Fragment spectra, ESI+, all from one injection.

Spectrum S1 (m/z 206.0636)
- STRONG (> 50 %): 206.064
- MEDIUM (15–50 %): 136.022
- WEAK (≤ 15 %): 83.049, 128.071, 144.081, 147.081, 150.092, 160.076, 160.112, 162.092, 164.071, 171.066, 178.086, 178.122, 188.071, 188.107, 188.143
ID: Low-mass fragments fit 144.081 C10H10N+. No formula scored well. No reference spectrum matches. Eluted at 1.7 min.

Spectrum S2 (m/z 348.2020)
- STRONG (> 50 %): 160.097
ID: Ion formula probably C16H30NO7+. This ion alone may not settle the call. Estimated probability 0.75. Eluted at 1.7 min.
Fragment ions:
- 160.097: C7H14NO3+

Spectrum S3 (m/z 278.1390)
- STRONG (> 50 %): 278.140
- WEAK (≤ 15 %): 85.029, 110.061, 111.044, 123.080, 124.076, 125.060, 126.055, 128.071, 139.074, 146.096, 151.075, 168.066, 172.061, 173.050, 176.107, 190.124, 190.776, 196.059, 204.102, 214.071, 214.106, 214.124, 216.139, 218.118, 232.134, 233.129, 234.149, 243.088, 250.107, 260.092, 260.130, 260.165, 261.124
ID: C15H20NO4+; most likely C15H19NO4 as [M+H]+. No structure assigned. Estimated probability 0.74. Eluted at 1.8 min.
Fragment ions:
- 85.029: C4H5O2+
- 110.061: C6H8NO+
- 111.044: C6H7O2+
- 123.080: C8H11O+
- 124.076: C7H10NO+
- 125.060: C7H9O2+
- 126.055: C6H8NO2+
- 128.071: C6H10NO2+
- 146.096: C10H12N+
- 151.075: C9H11O2+
- 168.066: C8H10NO3+
- 172.061: C7H10NO4+
- 176.107: C11H14NO+
- 204.102: C12H14NO2+
- 216.139: C14H18NO+
- 218.118: C13H16NO2+
- 232.134: C14H18NO2+
- 234.149: C14H20NO2+
- 250.107: C13H16NO4+
- 278.140: C15H20NO4+ precursor

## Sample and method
Source given for the study: environmental samples
MS platform: Q Exactive
Preparation in this study: DOM extracted from seawater by solid-phase extraction (PPL cartridges); analysed by LC-MS on a Q Exactive.
Setting: coral reef
Material: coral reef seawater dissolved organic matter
Extract: solid-phase extraction (PPL)
Method: Q Exactive LC-MS
Title: DOM - Curacao Coral Reef
Tags: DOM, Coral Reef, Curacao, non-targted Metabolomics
